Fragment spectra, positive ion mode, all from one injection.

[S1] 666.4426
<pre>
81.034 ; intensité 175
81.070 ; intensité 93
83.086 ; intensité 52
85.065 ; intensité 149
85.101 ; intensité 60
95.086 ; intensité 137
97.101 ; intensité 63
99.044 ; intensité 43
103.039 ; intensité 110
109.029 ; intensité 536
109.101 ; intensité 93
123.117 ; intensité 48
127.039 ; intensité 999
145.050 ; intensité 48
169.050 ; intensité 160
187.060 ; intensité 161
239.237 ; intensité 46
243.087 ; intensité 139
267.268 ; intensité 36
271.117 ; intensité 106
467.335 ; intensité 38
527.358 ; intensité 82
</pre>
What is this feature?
Small ions: 169.050 C8H9O4+, 127.039 C6H7O3+, 109.101 C8H13+, 109.029 C6H5O2+, 103.039 C4H7O3+, 97.101 C7H13+, 95.086 C7H11+, 85.101 C6H13+, 85.065 C5H9O+, 83.086 C6H11+, 81.070 C6H9+, 81.034 C5H5O+. Observed at 11.1 min.

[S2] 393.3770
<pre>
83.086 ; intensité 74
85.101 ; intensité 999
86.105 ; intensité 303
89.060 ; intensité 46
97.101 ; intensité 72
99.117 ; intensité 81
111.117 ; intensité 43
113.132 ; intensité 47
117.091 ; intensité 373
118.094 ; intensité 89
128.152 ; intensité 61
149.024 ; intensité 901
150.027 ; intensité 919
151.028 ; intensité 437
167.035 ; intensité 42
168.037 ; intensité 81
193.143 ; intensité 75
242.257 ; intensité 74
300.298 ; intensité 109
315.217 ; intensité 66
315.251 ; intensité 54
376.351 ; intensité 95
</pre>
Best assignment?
Composition C22H50NO4+; not identified further. The selected precursor is its M+1 isotope peak. Observed at 11.7 min.

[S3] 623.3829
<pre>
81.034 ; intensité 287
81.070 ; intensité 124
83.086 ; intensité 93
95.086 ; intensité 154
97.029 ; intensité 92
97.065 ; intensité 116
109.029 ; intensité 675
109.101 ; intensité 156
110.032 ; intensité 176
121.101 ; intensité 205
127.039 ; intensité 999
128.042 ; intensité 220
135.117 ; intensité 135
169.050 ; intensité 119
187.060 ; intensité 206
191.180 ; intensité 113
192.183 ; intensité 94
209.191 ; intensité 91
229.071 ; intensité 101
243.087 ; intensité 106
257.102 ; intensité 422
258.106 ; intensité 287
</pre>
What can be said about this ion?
Ion C30H56NO12+, likely [M+NH4]+ of C30H52O12; structure open. Likely class: Saccharolipids. The selected precursor is its M+1 isotope peak. Observed at 10.4 min.

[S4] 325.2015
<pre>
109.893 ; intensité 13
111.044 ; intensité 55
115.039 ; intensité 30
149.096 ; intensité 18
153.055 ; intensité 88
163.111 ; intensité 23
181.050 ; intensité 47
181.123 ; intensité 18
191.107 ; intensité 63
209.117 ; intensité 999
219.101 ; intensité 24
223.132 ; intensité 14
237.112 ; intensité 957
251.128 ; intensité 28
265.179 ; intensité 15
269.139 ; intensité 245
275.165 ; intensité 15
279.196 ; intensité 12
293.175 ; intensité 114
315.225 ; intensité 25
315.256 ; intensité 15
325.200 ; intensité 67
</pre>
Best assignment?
Ion C18H29O5+, likely [M+H]+ of C18H28O5; structure open. Observed at 13.0 min.
Assigned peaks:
  m/z 325.200 C18H29O5+ (precursor)
  m/z 293.175 C17H25O4+ (loss of CH4O)
  m/z 269.139 C14H21O5+ (loss of C4H8)
  m/z 237.112 C13H17O4+ (loss of C5H12O)
  m/z 209.117 C12H17O3+
  m/z 191.107 C12H15O2+
  m/z 181.050 C9H9O4+
  m/z 153.055 C8H9O3+
  m/z 111.044 C6H7O2+

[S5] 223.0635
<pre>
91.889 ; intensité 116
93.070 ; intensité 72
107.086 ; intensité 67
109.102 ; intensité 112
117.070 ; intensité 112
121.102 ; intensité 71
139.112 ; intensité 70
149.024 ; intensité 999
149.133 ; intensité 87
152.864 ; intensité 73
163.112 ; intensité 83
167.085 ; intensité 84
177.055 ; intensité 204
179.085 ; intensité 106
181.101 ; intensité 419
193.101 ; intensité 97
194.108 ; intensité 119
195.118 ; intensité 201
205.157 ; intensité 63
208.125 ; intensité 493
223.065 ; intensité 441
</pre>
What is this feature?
Small ions: 117.070 C9H9+, 107.086 C8H11+, 93.070 C7H9+. Observed at 10.8 min.

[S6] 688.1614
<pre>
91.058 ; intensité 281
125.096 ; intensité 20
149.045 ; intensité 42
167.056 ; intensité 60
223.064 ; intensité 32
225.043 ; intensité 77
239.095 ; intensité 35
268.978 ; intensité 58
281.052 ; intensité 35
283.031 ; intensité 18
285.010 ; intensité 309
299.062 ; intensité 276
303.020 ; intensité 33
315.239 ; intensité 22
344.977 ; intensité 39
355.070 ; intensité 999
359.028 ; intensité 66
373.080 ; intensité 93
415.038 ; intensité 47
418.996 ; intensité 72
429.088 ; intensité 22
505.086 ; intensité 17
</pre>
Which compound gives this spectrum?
Likely siloxane background ion. Observed at 11.8 min.

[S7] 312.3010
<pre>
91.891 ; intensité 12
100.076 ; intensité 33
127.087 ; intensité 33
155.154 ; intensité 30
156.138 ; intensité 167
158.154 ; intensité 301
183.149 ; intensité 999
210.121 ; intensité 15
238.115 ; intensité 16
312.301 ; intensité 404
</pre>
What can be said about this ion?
Tentative composition C18H38N3O+. Observed at 10.9 min.
Assigned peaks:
  m/z 312.301 C18H38N3O+ (precursor)
  m/z 183.149 C10H19N2O+
  m/z 158.154 C9H20NO+
  m/z 156.138 C9H18NO+

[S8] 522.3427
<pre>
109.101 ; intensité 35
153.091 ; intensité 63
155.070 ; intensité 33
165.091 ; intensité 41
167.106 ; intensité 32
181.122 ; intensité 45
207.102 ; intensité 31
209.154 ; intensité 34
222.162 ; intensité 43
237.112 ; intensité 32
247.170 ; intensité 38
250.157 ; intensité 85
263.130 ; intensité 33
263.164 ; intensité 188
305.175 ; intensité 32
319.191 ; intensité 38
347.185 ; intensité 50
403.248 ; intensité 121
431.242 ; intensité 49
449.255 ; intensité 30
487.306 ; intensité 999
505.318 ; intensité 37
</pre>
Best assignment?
Ion C29H48NO7+, likely [M+NH4]+ of C29H44O7; structure open. Observed at 10.7 min.
Assigned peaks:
  m/z 487.306 C29H43O6+ (loss of H2O + NH3)
  m/z 403.248 C24H35O5+
  m/z 347.185 C20H27O5+
  m/z 263.164 C16H23O3+
  m/z 181.122 C11H17O2+
  m/z 165.091 C10H13O2+
  m/z 153.091 C9H13O2+

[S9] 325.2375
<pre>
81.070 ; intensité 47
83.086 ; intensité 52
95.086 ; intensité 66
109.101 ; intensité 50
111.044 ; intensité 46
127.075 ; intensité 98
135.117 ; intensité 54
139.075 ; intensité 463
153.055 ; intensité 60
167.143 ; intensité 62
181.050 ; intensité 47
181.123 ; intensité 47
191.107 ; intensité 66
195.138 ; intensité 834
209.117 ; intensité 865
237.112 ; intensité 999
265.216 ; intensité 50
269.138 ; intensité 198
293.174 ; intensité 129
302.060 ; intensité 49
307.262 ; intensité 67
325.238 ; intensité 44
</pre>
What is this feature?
Ion C19H33O4+, likely [M+H]+ of C19H32O4; structure open. A better scan would help confirm this. Observed at 10.8 min.
Assigned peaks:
  m/z 325.238 C19H33O4+ (precursor)
  m/z 265.216 C17H29O2+ (loss of C2H4O2)
  m/z 209.117 C12H17O3+
  m/z 195.138 C12H19O2+
  m/z 181.123 C11H17O2+
  m/z 167.143 C11H19O+
  m/z 153.055 C8H9O3+
  m/z 139.075 C8H11O2+
  m/z 135.117 C10H15+
  m/z 127.075 C7H11O2+
  m/z 111.044 C6H7O2+
  m/z 109.101 C8H13+
  m/z 95.086 C7H11+
  m/z 83.086 C6H11+
  m/z 81.070 C6H9+

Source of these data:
Source given for the study: Ocean Environmental Samples
Mass spectrometer: Q Exactive
Sample metadata: method: Q Exactive LC-MS
Study: 220420 PlumesBlooms EnvMetabOrbi
